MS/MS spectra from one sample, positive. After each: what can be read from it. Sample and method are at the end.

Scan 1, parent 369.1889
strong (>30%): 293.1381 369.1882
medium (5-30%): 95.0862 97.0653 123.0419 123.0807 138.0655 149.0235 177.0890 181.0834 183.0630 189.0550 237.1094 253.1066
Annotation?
Fragments with one fitting formula: 97.0653 C6H9O+, 95.0862 C7H11+. No confident formula. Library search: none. Eluted at 7.8 min.

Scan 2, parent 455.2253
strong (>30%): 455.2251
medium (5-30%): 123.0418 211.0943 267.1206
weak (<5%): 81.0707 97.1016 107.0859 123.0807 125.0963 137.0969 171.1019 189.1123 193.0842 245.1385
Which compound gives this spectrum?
Ion formula probably C21H36NaO9+. Eluted at 7.8 min.

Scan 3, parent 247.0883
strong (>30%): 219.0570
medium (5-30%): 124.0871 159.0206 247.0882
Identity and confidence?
Mass differences fit C2H4 to 219.0570. Tentatively ethyl diphenylphosphinate, CCOP(=O)(c1ccccc1)c1ccccc1 (C14H15O2P, [M+H]+). Confidence 0.54. Eluted at 7.9 min.
Chance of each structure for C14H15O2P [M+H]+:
ethyl diphenylphosphinate, CCOP(=O)(c1ccccc1)c1ccccc1 0.54
other 0.46

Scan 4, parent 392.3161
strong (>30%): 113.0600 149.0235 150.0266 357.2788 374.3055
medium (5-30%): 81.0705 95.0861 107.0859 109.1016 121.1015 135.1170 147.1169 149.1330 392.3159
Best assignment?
C24H42NO3+; most likely C24H41NO3 as [M+H]+. No structure assigned. Confidence 0.75. Eluted at 7.9 min.
Chance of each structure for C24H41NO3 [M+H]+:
CC(CCC(=O)O)C1CCC2C3C(O)CC4CC(N)CCC4(C)C3CCC12C 0.11
CC(CCC(=O)O)C1CCC2C3CCC4CC(N)CCC4(C)C3CC(O)C12C 0.08
other 0.81

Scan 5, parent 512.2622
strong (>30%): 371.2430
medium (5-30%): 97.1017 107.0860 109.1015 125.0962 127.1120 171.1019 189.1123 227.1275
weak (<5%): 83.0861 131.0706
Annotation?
Mass differences fit C2H8NO4P to 371.2430. Fragments with one fitting formula: 127.1120 C8H15O+, 125.0962 C8H13O+, 97.1017 C7H13+. Candidate ion formulas, none certain: C29H38NO7+ (score 0.10, explains 94%). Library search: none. Eluted at 7.9 min.

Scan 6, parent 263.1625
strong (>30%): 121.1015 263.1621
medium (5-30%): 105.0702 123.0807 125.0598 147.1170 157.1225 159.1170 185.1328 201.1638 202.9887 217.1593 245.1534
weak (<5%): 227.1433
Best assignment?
Mass differences fit H2O to 245.1534. Fragments with one fitting formula: 159.1170 C12H15+, 157.1225 C9H17O2+, 121.1015 C9H13+. No confident formula. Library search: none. Eluted at 8.0 min.

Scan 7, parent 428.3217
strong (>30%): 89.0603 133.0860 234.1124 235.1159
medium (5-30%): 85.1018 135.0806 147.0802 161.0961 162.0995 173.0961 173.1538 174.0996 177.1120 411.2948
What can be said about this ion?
C20H46NO8+; most likely C20H42O8 as [M+NH4]+. No structure assigned. Eluted at 8.0 min.

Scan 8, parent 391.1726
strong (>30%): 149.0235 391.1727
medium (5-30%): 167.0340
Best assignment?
Ion formula probably C19H28NaO7+. This ion alone may not settle the call. Confidence 0.53. Eluted at 8.1 min.

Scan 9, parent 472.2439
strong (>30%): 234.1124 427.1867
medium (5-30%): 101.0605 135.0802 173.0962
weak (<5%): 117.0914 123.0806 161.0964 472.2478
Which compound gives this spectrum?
Mass differences fit C2H7N to 427.1867. C25H34N3O6+; most likely C25H33N3O6 as [M+H]+. No structure assigned. Confidence 0.80. Eluted at 8.1 min.

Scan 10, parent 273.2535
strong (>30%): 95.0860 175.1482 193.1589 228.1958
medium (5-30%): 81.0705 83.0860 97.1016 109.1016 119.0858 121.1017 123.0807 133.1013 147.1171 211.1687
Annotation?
Mass differences fit C2H7N to 228.1958. Fragments with one fitting formula: 97.1016 C7H13+, 83.0860 C6H11+. Candidate ion formulas, none certain: C15H33N2O2+ (score 0.16, explains 74%). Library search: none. Eluted at 8.2 min.

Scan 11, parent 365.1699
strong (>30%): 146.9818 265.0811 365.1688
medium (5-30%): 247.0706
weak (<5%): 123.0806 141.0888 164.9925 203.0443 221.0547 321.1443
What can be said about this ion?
Candidate ion formulas, none certain: C14H31NaO7P+ (score 0.66, explains 91%). If right, neutral C14H31O7P, [M+Na]+. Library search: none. Eluted at 8.2 min.

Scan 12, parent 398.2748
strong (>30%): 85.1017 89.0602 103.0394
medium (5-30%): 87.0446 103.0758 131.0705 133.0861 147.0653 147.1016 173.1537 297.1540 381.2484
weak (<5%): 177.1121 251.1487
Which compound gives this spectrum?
Mass differences fit NH3 to 381.2484. Tentatively CCCCCCOCCOCCOCCOCCOCCOCC(=O)O or a related isomer (C18H36O8, [M+NH4]+). Confidence 0.50. Eluted at 8.2 min.
Chance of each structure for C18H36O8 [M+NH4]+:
CCCCCCOCCOCCOCCOCCOCCOCC(=O)O 0.42
other 0.58

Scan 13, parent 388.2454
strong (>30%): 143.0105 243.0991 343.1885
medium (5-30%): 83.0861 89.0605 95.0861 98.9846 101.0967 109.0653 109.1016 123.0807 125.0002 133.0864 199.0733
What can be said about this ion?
Mass differences fit C2H7N to 343.1885. C16H39NO7P+; most likely C16H35O7P as [M+NH4]+. No structure assigned. Confidence 0.80. Eluted at 8.2 min.

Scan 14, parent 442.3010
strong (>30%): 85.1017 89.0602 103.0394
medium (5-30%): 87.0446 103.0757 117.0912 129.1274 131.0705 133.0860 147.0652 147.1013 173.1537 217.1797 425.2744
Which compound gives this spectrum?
Tentatively CCCCCCOCCOCCOCCOCCOCCOCCOCC(=O)O (C20H40O9, [M+NH4]+). Confidence 0.57. Eluted at 8.2 min.
Chance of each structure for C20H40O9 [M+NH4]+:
CCCCCCOCCOCCOCCOCCOCCOCCOCC(=O)O 0.57
other 0.43

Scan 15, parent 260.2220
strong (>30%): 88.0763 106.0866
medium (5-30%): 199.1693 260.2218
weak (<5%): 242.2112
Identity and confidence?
Likely N,N-bis(2-hydroxyethyl)decanamide, CCCCCCCCCC(=O)N(CCO)CCO (C14H29NO3, [M+H]+). Confidence 0.77. Eluted at 8.3 min.
Chance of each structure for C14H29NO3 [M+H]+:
N,N-bis(2-hydroxyethyl)decanamide, CCCCCCCCCC(=O)N(CCO)CCO 0.77
other 0.23

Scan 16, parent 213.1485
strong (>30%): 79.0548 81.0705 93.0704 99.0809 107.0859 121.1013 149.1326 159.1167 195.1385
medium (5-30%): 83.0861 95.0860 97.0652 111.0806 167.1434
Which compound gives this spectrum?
Mass differences fit H2O to 195.1385, CH2O2 to 167.1434, 3 H2O to 159.1167, CH2O2 + H2O to 149.1326. Fragments with one fitting formula: 149.1326 C11H17+, 93.0704 C7H9+, 81.0705 C6H9+. No confident formula. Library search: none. Eluted at 8.3 min.

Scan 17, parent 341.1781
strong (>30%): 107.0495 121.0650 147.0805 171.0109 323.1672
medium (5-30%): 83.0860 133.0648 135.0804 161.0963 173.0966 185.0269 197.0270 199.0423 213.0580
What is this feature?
Ion formula probably C18H29O4S+. Confidence 0.76. Eluted at 8.3 min.

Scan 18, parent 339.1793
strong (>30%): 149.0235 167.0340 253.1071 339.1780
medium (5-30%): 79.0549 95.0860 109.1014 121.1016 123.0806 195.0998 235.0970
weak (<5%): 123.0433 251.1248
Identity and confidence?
Fragments with one fitting formula: 121.1016 C9H13+, 109.1014 C8H13+, 79.0549 C6H7+. Candidate ion formulas, none certain: C18H27O6+ (score 0.49, explains 81%). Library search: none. Eluted at 8.5 min.

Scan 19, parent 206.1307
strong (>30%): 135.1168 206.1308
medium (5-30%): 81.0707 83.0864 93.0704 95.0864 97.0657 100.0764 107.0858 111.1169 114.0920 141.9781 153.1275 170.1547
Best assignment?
Mass differences fit HCl to 170.1547. Ion formula probably C10H21ClNO+. Confidence 0.80. Eluted at 8.5 min.

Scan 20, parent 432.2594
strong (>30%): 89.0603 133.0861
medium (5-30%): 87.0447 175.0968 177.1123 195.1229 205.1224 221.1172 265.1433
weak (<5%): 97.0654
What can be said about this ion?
Fragments with one fitting formula: 133.0861 C6H13O3+, 89.0603 C4H9O2+, 87.0447 C4H7O2+. Candidate ion formulas, none certain: C21H38NO8+ (score 0.81, explains 91%). If right, neutral C21H34O8, [M+NH4]+. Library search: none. Eluted at 8.6 min.

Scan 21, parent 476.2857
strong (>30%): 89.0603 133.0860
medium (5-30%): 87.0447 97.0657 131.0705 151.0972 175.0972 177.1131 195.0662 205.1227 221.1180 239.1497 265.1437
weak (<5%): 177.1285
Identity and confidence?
Fragments with one fitting formula: 133.0860 C6H13O3+, 89.0603 C4H9O2+, 87.0447 C4H7O2+. Candidate ion formulas, none certain: C23H42NO9+ (score 0.79, explains 91%). If right, neutral C23H38O9, [M+NH4]+. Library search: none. Eluted at 8.7 min.

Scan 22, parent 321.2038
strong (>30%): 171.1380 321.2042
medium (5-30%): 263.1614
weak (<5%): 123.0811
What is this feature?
No confident formula. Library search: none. Eluted at 8.7 min.

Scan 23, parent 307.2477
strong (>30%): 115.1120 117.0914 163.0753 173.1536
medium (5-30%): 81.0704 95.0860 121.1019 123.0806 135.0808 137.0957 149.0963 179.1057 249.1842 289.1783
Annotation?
C16H35O5+; most likely C16H34O5 as [M+H]+. No structure assigned. Confidence 0.80. Eluted at 9.1 min.
Chance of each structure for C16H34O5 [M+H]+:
CCCCOCC(C)OCC(C)OCC(C)OCC(C)O 0.11
2-[2-[2-(2-butoxypropoxy)propoxy]propoxy]propan-1-ol, CCCCOC(C)COC(C)COC(C)COC(C)CO 0.05
other 0.84

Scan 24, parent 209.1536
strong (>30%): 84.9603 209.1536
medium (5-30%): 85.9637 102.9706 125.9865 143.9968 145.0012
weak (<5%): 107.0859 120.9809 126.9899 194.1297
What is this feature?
Composition C13H21O2+; not identified further. This ion alone may not settle the call. Eluted at 9.1 min.

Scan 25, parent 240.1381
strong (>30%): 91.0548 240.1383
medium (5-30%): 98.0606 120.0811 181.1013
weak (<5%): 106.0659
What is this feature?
Tentatively N,N-dibenzylacetamide, CC(=O)N(Cc1ccccc1)Cc1ccccc1 (C16H17NO, [M+H]+). Confidence 0.59. Eluted at 9.1 min.
Chance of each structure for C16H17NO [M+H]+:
N,N-dibenzylacetamide, CC(=O)N(Cc1ccccc1)Cc1ccccc1 0.59
other 0.41

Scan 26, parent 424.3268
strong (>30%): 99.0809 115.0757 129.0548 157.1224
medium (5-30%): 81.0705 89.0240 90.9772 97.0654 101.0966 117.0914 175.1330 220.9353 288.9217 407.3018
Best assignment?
Mass differences fit NH3 to 407.3018. Tentatively C=CCOCC(C)OCC(C)OCC(C)OCC(C)OCC(C)OCC(C)O (C21H42O7, [M+NH4]+). Confidence 0.59. Eluted at 9.1 min.
Chance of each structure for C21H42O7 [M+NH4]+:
C=CCOCC(C)OCC(C)OCC(C)OCC(C)OCC(C)OCC(C)O 0.59
other 0.41

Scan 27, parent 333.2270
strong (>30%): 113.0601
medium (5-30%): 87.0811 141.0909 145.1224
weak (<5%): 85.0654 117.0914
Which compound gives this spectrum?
C17H33O6+; most likely C17H32O6 as [M+H]+. No structure assigned. Confidence 0.86. Eluted at 9.1 min.
Chance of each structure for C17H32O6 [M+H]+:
C=CC(=O)OC(C)COC(C)COC(C)COC(C)COCC 0.09
C=CC(=O)OCCCOCCCOCCCOCCCOCC (in silico) 0.03
other 0.88

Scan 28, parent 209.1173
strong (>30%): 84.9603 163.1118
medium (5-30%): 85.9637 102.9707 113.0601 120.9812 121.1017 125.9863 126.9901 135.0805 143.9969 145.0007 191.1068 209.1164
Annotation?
Mass differences fit H2O to 191.1068, CH2O2 to 163.1118. Ion formula probably C12H17O3+. Some main peaks are unassigned, so the spectrum may be mixed. Eluted at 9.2 min.

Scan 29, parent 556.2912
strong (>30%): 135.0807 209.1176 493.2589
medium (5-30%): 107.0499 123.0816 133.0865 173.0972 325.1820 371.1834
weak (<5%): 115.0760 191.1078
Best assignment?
Fragments with one fitting formula: 135.0807 C9H11O+, 133.0865 C6H13O3+, 107.0499 C7H7O+. No confident formula. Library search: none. Eluted at 9.3 min.

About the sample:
Mass spectrometer: Q Exactive
Sample metadata: run type: blank
Data set: Ocean Xenobiotoc PPL Extraction Efficiency Experiment
Repository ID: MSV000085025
